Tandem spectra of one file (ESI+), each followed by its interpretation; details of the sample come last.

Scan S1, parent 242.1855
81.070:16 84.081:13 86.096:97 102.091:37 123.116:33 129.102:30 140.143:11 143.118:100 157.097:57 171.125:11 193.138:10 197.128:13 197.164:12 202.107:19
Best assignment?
Ion C12H24N3O2+, likely [M+H]+ of C12H23N3O2; structure open. Likely class: Carboxylic acids and derivatives. RT = 2.1 min.
Peak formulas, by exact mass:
- m/z 81.070 C6H9+
- m/z 84.081 C5H10N+
- m/z 86.096 C5H12N+
- m/z 102.091 C5H12NO+
- m/z 123.116 C9H15+
- m/z 129.102 C6H13N2O+
- m/z 140.143 C9H18N+
- m/z 143.118 C7H15N2O+ (C5H9NO lost)
- m/z 157.097 C7H13N2O2+ (C5H11N lost)
- m/z 197.128 C10H17N2O2+ (C2H7N lost)
- m/z 197.164 C11H21N2O+ (CH3NO lost)

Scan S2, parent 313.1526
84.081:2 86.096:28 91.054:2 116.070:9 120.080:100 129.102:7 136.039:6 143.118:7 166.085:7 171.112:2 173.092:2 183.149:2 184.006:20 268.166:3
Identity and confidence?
Likely Phe-Phe, NC(Cc1ccccc1)C(=O)NC(Cc1ccccc1)C(=O)O or a close isomer (C18H20N2O3, [M+H]+). Likely class: Carboxylic acids and derivatives. RT = 2.3 min.
Peak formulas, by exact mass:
- m/z 86.096 C5H12N+
- m/z 116.070 C5H10NO2+
- m/z 120.080 C8H10N+
- m/z 129.102 C6H13N2O+
- m/z 136.039 C7H6NO2+
- m/z 143.118 C7H15N2O+
- m/z 166.085 C9H12NO2+
Structure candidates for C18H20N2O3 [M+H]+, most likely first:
- Phe-Phe, NC(Cc1ccccc1)C(=O)NC(Cc1ccccc1)C(=O)O 0.89
- not listed 0.11

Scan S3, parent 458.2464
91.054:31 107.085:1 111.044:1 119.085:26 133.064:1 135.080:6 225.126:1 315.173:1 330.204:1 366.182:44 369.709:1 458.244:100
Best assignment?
Small ions: 135.080 C9H11O+, 119.085 C9H11+, 91.054 C7H7+. RT = 4.5 min

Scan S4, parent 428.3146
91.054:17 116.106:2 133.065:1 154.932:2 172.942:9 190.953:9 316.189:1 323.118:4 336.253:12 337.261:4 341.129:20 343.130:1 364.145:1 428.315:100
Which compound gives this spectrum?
The ion is C27H42NO3+. RT = 4.7 min

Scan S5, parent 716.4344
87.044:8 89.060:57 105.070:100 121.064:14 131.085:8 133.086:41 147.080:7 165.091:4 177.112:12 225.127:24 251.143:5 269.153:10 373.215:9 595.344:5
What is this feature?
Tentative composition C40H62NO10+. RT = 5.4 min.
Peak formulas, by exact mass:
- m/z 87.044 C4H7O2+
- m/z 105.070 C8H9+
- m/z 121.064 C8H9O+
- m/z 131.085 C10H11+
- m/z 147.080 C10H11O+
- m/z 165.091 C10H13O2+
- m/z 225.127 C16H17O+
- m/z 251.143 C18H19O+
- m/z 269.153 C18H21O2+
- m/z 373.215 C26H29O2+
- m/z 595.344 C32H51O10+

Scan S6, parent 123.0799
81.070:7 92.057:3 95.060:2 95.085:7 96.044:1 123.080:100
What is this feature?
Ion C8H11O+, likely [M+H]+ of C8H10O; structure open. RT = 7.1 min.
Peak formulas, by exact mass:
- m/z 81.070 C6H9+ (C2H2O lost)
- m/z 95.085 C7H11+ (CO lost)
- m/z 123.080 C8H11O+ (precursor)

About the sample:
Organism or sample type: Homo sapiens
Instrument: Q Exactive
Extract: methanol-water (1:1)
Method: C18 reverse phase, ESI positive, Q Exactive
Material: tooth powder
Clinical group: no disease reported
Dataset: phase2 1000 teeth
Accession: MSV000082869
